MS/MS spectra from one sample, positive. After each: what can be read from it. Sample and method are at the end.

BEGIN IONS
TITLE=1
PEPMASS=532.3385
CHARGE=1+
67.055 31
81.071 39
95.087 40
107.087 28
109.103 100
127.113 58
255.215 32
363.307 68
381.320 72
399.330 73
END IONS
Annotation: Low-mass fragments fit 81.071 C6H9+, 67.055 C5H7+. Retention 392 s.

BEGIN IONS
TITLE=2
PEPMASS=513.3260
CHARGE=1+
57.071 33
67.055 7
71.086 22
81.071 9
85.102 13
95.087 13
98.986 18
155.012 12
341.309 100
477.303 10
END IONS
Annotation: Low-mass fragments fit 95.087 C7H11+, 71.086 C5H11+, 57.071 C4H9+. Retention 411 s.

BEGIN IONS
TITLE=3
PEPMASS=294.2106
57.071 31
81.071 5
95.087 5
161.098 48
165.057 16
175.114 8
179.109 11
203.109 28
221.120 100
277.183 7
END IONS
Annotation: Low-mass fragments fit 81.071 C6H9+, 57.071 C4H9+. Tentative formulas, best first: C14H32NO3S+ (67% of fragment height). Retention 452 s.

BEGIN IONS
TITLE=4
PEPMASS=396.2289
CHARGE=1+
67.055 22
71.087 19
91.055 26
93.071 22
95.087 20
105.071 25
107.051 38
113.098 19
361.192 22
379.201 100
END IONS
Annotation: Neutral losses: NH3 to 379.201, H2O + NH3 to 361.192. Low-mass fragments fit 91.055 C7H7+, 71.087 C5H11+, 67.055 C5H7+. Commonly read as 91.055 (benzyl or tropylium), though other structures fit. Tentative formulas, best first: C21H35NO4P+ (73% of fragment height). Retention 392 s.

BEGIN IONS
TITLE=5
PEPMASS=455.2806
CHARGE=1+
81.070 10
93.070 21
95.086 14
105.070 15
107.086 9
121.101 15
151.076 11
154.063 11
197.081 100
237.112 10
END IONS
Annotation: Tentative formulas, best first: C28H39O5+ (100% of fragment height). Assuming C28H39O5+: fragment formulas: 197.081 C10H13O4+, 121.101 C9H13+, 93.070 C7H9+. Retention 509 s.

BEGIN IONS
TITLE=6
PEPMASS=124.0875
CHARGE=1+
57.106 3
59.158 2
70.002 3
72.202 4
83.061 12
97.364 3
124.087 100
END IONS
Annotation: Ion formula C6H10N3+; adduct and structure open. This scan alone may not settle the call. Retention 584 s.

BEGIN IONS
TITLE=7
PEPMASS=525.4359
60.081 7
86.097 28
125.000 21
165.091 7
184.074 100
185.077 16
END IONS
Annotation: Low-mass fragments fit 86.097 C5H12N+, 60.081 C3H10N+. Retention 491 s.

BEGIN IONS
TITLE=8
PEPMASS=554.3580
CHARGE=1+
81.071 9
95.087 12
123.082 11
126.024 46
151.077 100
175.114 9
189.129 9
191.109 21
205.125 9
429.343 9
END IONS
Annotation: Low-mass fragments fit 81.071 C6H9+. Retention 432 s.

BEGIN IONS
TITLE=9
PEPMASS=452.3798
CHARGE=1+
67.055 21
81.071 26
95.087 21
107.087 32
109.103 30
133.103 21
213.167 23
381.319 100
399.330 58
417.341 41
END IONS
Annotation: Neutral losses: H2O + NH3 to 417.341. Low-mass fragments fit 95.087 C7H11+, 81.071 C6H9+, 67.055 C5H7+. Retention 351 s.

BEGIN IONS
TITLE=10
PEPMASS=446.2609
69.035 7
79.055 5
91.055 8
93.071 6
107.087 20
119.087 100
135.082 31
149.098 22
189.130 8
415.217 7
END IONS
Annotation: Low-mass fragments fit 91.055 C7H7+, 79.055 C6H7+, 69.035 C4H5O+. Retention 405 s.

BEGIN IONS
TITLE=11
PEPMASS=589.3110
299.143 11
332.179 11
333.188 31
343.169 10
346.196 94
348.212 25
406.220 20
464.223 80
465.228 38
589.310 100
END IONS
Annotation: Unassigned. Retention 358 s.

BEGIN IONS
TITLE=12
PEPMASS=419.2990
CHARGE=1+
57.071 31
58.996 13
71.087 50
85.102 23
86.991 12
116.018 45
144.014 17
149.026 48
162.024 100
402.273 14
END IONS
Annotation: Neutral losses: NH3 to 402.273. Low-mass fragments fit 85.102 C6H13+, 71.087 C5H11+, 57.071 C4H9+. Retention 397 s.

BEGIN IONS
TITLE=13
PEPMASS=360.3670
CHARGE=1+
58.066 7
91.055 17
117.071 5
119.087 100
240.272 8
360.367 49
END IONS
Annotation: Low-mass fragments fit 91.055 C7H7+, 58.066 C3H8N+. Commonly read as 91.055 (benzyl or tropylium), though other structures fit. Retention 444 s.

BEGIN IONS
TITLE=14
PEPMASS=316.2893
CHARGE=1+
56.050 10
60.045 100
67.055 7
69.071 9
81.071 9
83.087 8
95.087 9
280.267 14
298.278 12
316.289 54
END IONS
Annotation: Neutral losses: H2O to 298.278, 2 H2O to 280.267. Low-mass fragments fit 95.087 C7H11+, 60.045 C2H6NO+, 56.050 C3H6N+. Retention 385 s.

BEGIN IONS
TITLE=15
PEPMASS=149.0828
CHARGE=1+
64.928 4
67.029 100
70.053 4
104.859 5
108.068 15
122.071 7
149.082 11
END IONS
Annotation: C7H9N4+; most likely C7H8N4 as [M+H]+. No structure assigned. Retention 598 s.
Ranked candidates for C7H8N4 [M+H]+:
(2,6-dimethylpyrimidin-4-yl)cyanamide, Cc1cc(NC#N)nc(C)n1 (0.14)
5,7-dimethyl-[1,2,4]triazolo[1,5-a]pyrimidine, Cc1cc(C)n2ncnc2n1 (0.10)
5,7-dimethyl-[1,2,4]triazolo[4,3-c]pyrimidine, Cc1cc2nncn2c(C)n1 (0.05)
5,7-Dimethyl-[1,2,4]triazolo[4,3-a]pyrimidine, Cc1cc(C)n2cnnc2n1 (0.03)
something else (0.68)

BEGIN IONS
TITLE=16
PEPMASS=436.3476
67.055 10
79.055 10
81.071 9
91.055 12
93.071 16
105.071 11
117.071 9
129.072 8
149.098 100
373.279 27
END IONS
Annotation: Low-mass fragments fit 105.071 C8H9+, 93.071 C7H9+, 91.055 C7H7+. Retention 453 s.

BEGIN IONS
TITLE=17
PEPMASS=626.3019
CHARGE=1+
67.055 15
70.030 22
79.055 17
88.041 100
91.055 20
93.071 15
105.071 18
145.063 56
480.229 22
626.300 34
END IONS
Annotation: Low-mass fragments fit 91.055 C7H7+, 88.041 C3H6NO2+, 70.030 C3H4NO+. Commonly read as 91.055 (benzyl or tropylium), though other structures fit. Retention 356 s.

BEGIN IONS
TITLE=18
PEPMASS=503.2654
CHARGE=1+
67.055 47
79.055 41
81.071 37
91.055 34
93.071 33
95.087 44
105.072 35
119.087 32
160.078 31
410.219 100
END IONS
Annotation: Low-mass fragments fit 81.071 C6H9+, 79.055 C6H7+, 67.055 C5H7+. Retention 388 s.

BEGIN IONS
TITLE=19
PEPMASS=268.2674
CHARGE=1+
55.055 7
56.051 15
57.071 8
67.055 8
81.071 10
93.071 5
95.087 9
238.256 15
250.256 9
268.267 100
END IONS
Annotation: Neutral losses: H2O to 250.256, CH2O to 238.256. Low-mass fragments fit 67.055 C5H7+, 57.071 C4H9+, 56.051 C3H6N+. Retention 390 s.

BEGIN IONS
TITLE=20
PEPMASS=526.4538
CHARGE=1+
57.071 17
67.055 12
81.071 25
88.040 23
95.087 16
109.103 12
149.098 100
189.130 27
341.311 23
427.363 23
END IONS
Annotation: Low-mass fragments fit 88.040 C3H6NO2+, 81.071 C6H9+, 57.071 C4H9+. Retention 409 s.

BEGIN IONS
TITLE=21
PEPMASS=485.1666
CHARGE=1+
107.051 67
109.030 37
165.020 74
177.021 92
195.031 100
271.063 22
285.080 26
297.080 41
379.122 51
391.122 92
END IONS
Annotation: No confident match or formula. Retention 401 s.

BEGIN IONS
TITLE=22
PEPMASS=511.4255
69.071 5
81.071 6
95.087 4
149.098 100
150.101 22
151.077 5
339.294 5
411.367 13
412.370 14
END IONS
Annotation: Low-mass fragments fit 81.071 C6H9+, 69.071 C5H9+. Retention 469 s.

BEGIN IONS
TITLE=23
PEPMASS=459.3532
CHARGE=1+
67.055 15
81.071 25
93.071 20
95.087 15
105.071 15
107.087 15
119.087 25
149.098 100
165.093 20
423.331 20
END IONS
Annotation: Neutral losses: 2 H2O to 423.331. Low-mass fragments fit 95.087 C7H11+, 81.071 C6H9+, 67.055 C5H7+. Retention 420 s.

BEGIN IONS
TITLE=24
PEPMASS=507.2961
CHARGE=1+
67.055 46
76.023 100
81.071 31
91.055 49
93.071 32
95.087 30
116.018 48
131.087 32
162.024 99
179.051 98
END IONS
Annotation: Low-mass fragments fit 91.055 C7H7+, 81.071 C6H9+, 67.055 C5H7+. Commonly read as 91.055 (benzyl or tropylium), though other structures fit. Retention 404 s.

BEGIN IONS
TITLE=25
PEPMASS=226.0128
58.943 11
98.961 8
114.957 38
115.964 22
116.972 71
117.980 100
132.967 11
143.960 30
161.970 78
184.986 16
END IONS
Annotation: Reads as inorganic or metal-containing ion. Retention 543 s.

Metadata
Source: Mus musculus
Instrument: Q Exactive
Study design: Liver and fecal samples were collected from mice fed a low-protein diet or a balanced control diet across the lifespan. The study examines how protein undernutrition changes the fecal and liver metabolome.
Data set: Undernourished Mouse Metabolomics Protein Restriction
